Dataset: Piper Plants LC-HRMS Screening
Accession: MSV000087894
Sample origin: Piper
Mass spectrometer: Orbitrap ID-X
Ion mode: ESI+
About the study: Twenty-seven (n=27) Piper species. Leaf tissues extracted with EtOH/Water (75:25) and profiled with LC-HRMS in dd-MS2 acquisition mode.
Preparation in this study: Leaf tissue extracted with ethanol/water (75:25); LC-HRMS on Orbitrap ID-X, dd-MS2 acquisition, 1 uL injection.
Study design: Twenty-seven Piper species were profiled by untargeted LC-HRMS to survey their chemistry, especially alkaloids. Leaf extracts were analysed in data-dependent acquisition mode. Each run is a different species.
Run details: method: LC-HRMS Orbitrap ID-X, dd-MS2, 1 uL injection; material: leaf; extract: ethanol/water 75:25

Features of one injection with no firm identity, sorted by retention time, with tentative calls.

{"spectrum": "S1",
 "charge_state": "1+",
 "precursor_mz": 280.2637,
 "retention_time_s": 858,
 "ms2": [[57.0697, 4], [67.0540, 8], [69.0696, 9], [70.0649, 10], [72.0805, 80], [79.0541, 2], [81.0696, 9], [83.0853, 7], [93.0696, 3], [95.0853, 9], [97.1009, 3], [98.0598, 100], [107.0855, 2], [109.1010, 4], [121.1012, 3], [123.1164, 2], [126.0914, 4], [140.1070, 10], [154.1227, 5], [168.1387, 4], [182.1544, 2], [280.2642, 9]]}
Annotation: A weak lead: FA 14:1 amide of pyrrolidine, C18H33NO, [M+H]+.
Peak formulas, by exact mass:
280.2642 = C18H34NO+ precursor
154.1227 = C9H16NO+
140.1070 = C8H14NO+
109.1010 = C8H13+
98.0598 = C5H8NO+
95.0853 = C7H11+
83.0853 = C6H11+
81.0696 = C6H9+
72.0805 = C4H10N+
70.0649 = C4H8N+
69.0696 = C5H9+
67.0540 = C5H7+
57.0697 = C4H9+

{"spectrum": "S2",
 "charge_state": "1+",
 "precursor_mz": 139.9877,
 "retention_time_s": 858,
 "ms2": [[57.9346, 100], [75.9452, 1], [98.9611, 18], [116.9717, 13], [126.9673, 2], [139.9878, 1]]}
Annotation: Reads as inorganic or metal-containing ion.

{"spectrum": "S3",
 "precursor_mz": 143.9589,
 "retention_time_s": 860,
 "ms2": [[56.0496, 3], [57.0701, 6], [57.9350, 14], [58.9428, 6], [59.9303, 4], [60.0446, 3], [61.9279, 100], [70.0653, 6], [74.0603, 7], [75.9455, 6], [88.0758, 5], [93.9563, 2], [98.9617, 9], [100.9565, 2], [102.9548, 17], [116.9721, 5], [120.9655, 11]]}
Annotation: Reads as inorganic or metal-containing ion.

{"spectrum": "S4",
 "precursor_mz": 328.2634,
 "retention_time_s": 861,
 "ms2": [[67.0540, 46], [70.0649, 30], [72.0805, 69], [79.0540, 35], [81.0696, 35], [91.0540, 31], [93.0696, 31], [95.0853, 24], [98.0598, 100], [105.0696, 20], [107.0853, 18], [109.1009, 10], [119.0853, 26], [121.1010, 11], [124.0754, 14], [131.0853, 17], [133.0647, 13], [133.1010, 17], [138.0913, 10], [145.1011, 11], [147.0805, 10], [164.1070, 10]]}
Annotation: The ion is C22H34NO+. This scan alone may not settle the call.
Peak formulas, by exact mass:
164.1070 = C10H14NO+
147.0805 = C10H11O+
145.1011 = C11H13+
138.0913 = C8H12NO+
133.1010 = C10H13+
133.0647 = C9H9O+
131.0853 = C10H11+
124.0754 = C7H10NO+
121.1010 = C9H13+
119.0853 = C9H11+
109.1009 = C8H13+
107.0853 = C8H11+
105.0696 = C8H9+
98.0598 = C5H8NO+
95.0853 = C7H11+
93.0696 = C7H9+
91.0540 = C7H7+
81.0696 = C6H9+
79.0540 = C6H7+
72.0805 = C4H10N+
70.0649 = C4H8N+
67.0540 = C5H7+

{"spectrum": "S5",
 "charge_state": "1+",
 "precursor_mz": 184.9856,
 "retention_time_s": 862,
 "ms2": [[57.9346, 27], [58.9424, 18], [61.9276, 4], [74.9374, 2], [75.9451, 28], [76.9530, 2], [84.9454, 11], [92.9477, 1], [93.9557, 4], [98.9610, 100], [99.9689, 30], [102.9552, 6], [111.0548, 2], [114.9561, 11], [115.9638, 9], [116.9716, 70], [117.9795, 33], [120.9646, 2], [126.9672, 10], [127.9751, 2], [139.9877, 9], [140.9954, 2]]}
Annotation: Reads as inorganic or metal-containing ion.

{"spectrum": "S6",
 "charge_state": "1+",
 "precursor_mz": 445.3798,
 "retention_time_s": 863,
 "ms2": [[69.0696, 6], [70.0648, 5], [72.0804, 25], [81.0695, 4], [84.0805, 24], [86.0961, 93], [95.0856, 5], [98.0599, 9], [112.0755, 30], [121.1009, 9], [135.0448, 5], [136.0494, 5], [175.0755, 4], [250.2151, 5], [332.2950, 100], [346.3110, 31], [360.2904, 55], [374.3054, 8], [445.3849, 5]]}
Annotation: Ion C28H49N2O2+, likely [M+H]+ of C28H48N2O2; structure open. This scan alone may not settle the call.
Peak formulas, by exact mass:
374.3054 = C24H40NO2+ (loss of C4H9N)
360.2904 = C23H38NO2+ (loss of C5H11N)
346.3110 = C23H40NO+ (loss of C5H9NO)
332.2950 = C22H38NO+
250.2151 = C16H28NO+
175.0755 = C11H11O2+
121.1009 = C9H13+
112.0755 = C6H10NO+
98.0599 = C5H8NO+
95.0856 = C7H11+
86.0961 = C5H12N+
84.0805 = C5H10N+
81.0695 = C6H9+
72.0804 = C4H10N+
70.0648 = C4H8N+
69.0696 = C5H9+

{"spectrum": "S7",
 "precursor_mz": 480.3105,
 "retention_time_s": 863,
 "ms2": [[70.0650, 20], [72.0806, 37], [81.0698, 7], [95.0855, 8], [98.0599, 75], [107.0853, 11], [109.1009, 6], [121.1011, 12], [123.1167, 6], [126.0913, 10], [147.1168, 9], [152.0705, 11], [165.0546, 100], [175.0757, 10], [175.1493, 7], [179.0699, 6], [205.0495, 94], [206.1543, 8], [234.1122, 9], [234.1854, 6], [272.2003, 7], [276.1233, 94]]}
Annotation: Best ion formula, uncertain: C30H42NO4+.
Peak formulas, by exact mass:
276.1233 = C15H18NO4+
272.2003 = C18H26NO+
234.1854 = C15H24NO+
234.1122 = C13H16NO3+
206.1543 = C13H20NO+
205.0495 = C11H9O4+
179.0699 = C10H11O3+
175.0757 = C11H11O2+
165.0546 = C9H9O3+
152.0705 = C8H10NO2+
147.1168 = C11H15+
126.0913 = C7H12NO+
123.1167 = C9H15+
121.1011 = C9H13+
109.1009 = C8H13+
107.0853 = C8H11+
98.0599 = C5H8NO+
95.0855 = C7H11+
81.0698 = C6H9+
72.0806 = C4H10N+
70.0650 = C4H8N+

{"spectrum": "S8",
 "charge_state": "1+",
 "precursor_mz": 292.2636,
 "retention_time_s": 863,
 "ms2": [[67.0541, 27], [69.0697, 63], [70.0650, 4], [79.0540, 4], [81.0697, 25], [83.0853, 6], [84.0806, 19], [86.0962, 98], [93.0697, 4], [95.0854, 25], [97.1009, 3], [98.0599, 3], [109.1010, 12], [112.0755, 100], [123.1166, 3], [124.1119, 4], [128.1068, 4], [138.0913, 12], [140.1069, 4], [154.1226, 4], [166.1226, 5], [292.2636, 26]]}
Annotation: Likely the lipid FA 14:2 amide of piperidine (C19H33NO, [M+H]+).
Peak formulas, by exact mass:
292.2636 = C19H34NO+ precursor
166.1226 = C10H16NO+
154.1226 = C9H16NO+
140.1069 = C8H14NO+
138.0913 = C8H12NO+
128.1068 = C7H14NO+
112.0755 = C6H10NO+
109.1010 = C8H13+
95.0854 = C7H11+
86.0962 = C5H12N+
84.0806 = C5H10N+
83.0853 = C6H11+
81.0697 = C6H9+
79.0540 = C6H7+
69.0697 = C5H9+
67.0541 = C5H7+

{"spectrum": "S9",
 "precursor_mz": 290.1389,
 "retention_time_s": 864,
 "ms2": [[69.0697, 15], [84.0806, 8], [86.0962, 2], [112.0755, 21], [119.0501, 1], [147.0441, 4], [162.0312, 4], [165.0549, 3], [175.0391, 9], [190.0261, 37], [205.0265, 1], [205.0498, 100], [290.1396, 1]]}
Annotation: Tentatively COc1cc2c(cc1C=CC(=O)N1CCCCC1)OCO2 or a related isomer (C16H19NO4, [M+H]+).
Peak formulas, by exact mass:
290.1396 = C16H20NO4+ precursor
205.0498 = C11H9O4+ (loss of C5H11N)
190.0261 = C10H6O4+•
175.0391 = C10H7O3+
147.0441 = C9H7O2+
112.0755 = C6H10NO+
84.0806 = C5H10N+
69.0697 = C5H9+
Possible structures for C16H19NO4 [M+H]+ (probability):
COc1cc2c(cc1C=CC(=O)N1CCCCC1)OCO2 40%
COc1cc(C=CC(=O)N2CCCCC2)cc2c1OCO2 4%
none of these 56%

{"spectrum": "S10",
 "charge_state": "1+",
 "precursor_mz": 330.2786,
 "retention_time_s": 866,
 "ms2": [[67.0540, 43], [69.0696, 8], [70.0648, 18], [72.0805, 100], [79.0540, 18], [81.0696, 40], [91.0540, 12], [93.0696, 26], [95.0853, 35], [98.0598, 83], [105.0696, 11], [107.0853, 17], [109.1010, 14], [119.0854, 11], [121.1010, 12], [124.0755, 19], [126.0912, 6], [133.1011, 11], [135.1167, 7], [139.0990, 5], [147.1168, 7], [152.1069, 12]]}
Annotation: A weak lead: FA 18:4 amide of pyrrolidine, C22H35NO, [M+H]+.
Peak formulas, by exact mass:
152.1069 = C9H14NO+
147.1168 = C11H15+
135.1167 = C10H15+
133.1011 = C10H13+
126.0912 = C7H12NO+
124.0755 = C7H10NO+
121.1010 = C9H13+
119.0854 = C9H11+
109.1010 = C8H13+
107.0853 = C8H11+
105.0696 = C8H9+
98.0598 = C5H8NO+
95.0853 = C7H11+
93.0696 = C7H9+
91.0540 = C7H7+
81.0696 = C6H9+
79.0540 = C6H7+
72.0805 = C4H10N+
70.0648 = C4H8N+
69.0696 = C5H9+
67.0540 = C5H7+

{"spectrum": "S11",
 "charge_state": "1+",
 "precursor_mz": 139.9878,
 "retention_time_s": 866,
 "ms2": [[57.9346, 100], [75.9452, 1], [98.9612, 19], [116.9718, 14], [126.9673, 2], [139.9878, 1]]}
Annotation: Reads as inorganic or metal-containing ion.

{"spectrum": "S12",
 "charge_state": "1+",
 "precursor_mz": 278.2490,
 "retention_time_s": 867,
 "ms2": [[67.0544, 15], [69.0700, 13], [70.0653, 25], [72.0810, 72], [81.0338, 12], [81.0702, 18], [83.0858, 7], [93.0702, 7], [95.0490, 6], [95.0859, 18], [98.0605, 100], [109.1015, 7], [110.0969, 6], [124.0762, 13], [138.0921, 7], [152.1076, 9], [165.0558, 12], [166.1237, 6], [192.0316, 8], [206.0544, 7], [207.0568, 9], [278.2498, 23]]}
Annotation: Likely the lipid FA 14:2 amide of pyrrolidine (C18H31NO, [M+H]+).
Peak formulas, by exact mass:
278.2498 = C18H32NO+ precursor
152.1076 = C9H14NO+
138.0921 = C8H12NO+
124.0762 = C7H10NO+
110.0969 = C7H12N+
109.1015 = C8H13+
98.0605 = C5H8NO+
95.0859 = C7H11+
95.0490 = C6H7O+
93.0702 = C7H9+
83.0858 = C6H11+
81.0702 = C6H9+
81.0338 = C5H5O+
72.0810 = C4H10N+
70.0653 = C4H8N+
69.0700 = C5H9+
67.0544 = C5H7+

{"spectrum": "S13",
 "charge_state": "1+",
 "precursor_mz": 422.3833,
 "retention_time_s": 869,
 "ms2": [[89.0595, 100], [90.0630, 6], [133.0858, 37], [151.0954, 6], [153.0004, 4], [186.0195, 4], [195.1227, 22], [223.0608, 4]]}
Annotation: Ion C23H52NO5+, likely [M+NH4]+ of C23H48O5; structure open.
Peak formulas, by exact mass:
195.1227 = C8H19O5+
151.0954 = C6H15O4+
Possible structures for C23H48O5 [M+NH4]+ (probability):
2-[2-[2-(2-pentadecoxyethoxy)ethoxy]ethoxy]ethanol, CCCCCCCCCCCCCCCOCCOCCOCCOCCO 48%
none of these 52%

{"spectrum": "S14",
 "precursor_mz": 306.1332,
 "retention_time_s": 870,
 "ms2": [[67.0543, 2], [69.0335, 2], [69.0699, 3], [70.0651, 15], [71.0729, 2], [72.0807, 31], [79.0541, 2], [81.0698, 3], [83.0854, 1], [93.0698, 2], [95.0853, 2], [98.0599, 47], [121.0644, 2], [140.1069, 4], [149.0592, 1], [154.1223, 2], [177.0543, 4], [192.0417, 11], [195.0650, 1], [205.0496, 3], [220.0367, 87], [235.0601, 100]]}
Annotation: Tentatively COc1c(C=CC(=O)N2CCCC2)cc2c(c1OC)OCO2 or a related isomer (C16H19NO5, [M+H]+).
Peak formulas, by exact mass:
235.0601 = C12H11O5+ (loss of C4H9N)
220.0367 = C11H8O5+•
192.0417 = C10H8O4+•
98.0599 = C5H8NO+
72.0807 = C4H10N+
70.0651 = C4H8N+
Possible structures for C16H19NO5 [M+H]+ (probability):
COc1c(C=CC(=O)N2CCCC2)cc2c(c1OC)OCO2 29%
COc1cc(C=CC(=O)N2CCCC2)c(OC)c2c1OCO2 29%
none of these 42%

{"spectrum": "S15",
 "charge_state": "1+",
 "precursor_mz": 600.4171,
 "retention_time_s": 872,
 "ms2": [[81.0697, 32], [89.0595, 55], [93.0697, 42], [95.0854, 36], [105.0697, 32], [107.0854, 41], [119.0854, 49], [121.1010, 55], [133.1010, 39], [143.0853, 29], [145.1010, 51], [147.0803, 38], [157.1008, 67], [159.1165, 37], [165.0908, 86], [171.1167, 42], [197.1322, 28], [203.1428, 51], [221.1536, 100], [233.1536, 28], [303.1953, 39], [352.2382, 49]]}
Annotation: By mass alone: 171.1167 C13H15+, 165.0908 C10H13O2+, 159.1165 C12H15+, 157.1008 C12H13+, 145.1010 C11H13+, 143.0853 C11H11+, 133.1010 C10H13+, 121.1010 C9H13+, 119.0854 C9H11+, 107.0854 C8H11+, 105.0697 C8H9+, 95.0854 C7H11+, 93.0697 C7H9+, 89.0595 C4H9O2+, 81.0697 C6H9+. Commonly read as 89.0595 (polyethylene glycol unit), though other structures fit.

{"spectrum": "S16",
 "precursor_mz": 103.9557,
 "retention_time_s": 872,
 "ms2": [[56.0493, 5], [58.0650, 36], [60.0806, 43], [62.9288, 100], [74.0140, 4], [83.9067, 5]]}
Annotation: Unassigned.

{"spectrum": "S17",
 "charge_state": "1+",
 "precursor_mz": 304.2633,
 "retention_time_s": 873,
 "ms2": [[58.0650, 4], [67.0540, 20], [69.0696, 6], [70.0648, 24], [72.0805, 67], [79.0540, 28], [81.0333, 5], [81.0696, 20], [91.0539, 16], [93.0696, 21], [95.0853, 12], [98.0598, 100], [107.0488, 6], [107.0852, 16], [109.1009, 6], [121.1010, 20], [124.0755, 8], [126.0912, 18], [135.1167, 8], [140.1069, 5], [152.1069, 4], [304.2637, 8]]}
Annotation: A weak lead: FA 16:3 amide of pyrrolidine, C20H33NO, [M+H]+.
Peak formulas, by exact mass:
304.2637 = C20H34NO+ precursor
152.1069 = C9H14NO+
140.1069 = C8H14NO+
135.1167 = C10H15+
126.0912 = C7H12NO+
124.0755 = C7H10NO+
121.1010 = C9H13+
109.1009 = C8H13+
107.0852 = C8H11+
107.0488 = C7H7O+
98.0598 = C5H8NO+
95.0853 = C7H11+
93.0696 = C7H9+
91.0539 = C7H7+
81.0696 = C6H9+
81.0333 = C5H5O+
79.0540 = C6H7+
72.0805 = C4H10N+
70.0648 = C4H8N+
69.0696 = C5H9+
67.0540 = C5H7+
58.0650 = C3H8N+

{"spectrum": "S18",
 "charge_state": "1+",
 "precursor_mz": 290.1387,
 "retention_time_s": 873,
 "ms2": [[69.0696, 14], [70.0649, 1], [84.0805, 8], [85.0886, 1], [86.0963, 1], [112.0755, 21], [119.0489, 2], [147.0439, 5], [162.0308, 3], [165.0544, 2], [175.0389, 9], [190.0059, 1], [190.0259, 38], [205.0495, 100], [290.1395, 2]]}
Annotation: Tentatively COc1cc2c(cc1C=CC(=O)N1CCCCC1)OCO2 or a related isomer (C16H19NO4, [M+H]+).
Peak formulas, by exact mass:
290.1395 = C16H20NO4+ precursor
205.0495 = C11H9O4+ (loss of C5H11N)
190.0259 = C10H6O4+•
175.0389 = C10H7O3+
147.0439 = C9H7O2+
112.0755 = C6H10NO+
84.0805 = C5H10N+
69.0696 = C5H9+
Possible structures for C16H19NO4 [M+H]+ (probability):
COc1cc2c(cc1C=CC(=O)N1CCCCC1)OCO2 40%
COc1cc(C=CC(=O)N2CCCCC2)cc2c1OCO2 4%
none of these 56%

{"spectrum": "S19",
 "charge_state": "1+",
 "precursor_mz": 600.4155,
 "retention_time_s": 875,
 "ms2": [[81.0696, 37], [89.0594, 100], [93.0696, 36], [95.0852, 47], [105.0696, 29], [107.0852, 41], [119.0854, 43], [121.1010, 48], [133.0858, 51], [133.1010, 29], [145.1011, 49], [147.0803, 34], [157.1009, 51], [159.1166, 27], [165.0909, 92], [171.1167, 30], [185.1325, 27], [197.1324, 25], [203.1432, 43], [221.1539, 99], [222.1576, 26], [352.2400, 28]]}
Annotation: Best ion formula, uncertain: C40H55O4+. What was isolated is the M+1 isotope of that ion.

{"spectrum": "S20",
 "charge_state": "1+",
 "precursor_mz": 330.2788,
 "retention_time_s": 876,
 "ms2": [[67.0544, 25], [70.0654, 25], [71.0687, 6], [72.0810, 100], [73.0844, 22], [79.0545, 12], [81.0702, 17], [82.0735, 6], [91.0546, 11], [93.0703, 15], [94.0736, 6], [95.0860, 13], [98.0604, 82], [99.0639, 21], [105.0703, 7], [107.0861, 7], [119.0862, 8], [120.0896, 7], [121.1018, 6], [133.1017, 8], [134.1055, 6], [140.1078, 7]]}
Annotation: A weak lead: FA 18:4 amide of pyrrolidine, C22H35NO, [M+H]+.
Peak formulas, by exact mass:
133.1017 = C10H13+
121.1018 = C9H13+
119.0862 = C9H11+
107.0861 = C8H11+
105.0703 = C8H9+
98.0604 = C5H8NO+
95.0860 = C7H11+
93.0703 = C7H9+
91.0546 = C7H7+
81.0702 = C6H9+
79.0545 = C6H7+
72.0810 = C4H10N+
70.0654 = C4H8N+
67.0544 = C5H7+

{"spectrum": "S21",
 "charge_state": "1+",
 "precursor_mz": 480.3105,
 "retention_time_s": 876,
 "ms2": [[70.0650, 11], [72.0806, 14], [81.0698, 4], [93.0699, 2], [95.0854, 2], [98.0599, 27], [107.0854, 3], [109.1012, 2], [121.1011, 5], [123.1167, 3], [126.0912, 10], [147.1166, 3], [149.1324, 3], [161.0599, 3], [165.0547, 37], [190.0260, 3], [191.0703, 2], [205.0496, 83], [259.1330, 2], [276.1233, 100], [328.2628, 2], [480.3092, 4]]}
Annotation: Best ion formula, uncertain: C30H42NO4+.
Peak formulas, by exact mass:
480.3092 = C30H42NO4+ precursor
276.1233 = C15H18NO4+
205.0496 = C11H9O4+
165.0547 = C9H9O3+
126.0912 = C7H12NO+
121.1011 = C9H13+
98.0599 = C5H8NO+
72.0806 = C4H10N+
70.0650 = C4H8N+

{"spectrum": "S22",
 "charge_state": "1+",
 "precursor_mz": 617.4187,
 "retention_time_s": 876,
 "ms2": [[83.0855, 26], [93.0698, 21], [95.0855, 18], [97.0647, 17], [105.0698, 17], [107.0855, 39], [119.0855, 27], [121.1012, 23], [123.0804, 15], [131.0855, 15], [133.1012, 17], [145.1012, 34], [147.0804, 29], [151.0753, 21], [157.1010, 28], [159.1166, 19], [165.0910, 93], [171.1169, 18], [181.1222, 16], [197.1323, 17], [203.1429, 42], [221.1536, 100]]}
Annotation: Best ion formula, uncertain: C40H57O5+.
Peak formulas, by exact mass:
221.1536 = C14H21O2+
203.1429 = C14H19O+
197.1323 = C15H17+
181.1222 = C11H17O2+
171.1169 = C13H15+
165.0910 = C10H13O2+
159.1166 = C12H15+
157.1010 = C12H13+
151.0753 = C9H11O2+
147.0804 = C10H11O+
145.1012 = C11H13+
133.1012 = C10H13+
131.0855 = C10H11+
123.0804 = C8H11O+
121.1012 = C9H13+
119.0855 = C9H11+
107.0855 = C8H11+
105.0698 = C8H9+
97.0647 = C6H9O+
95.0855 = C7H11+
93.0698 = C7H9+
83.0855 = C6H11+
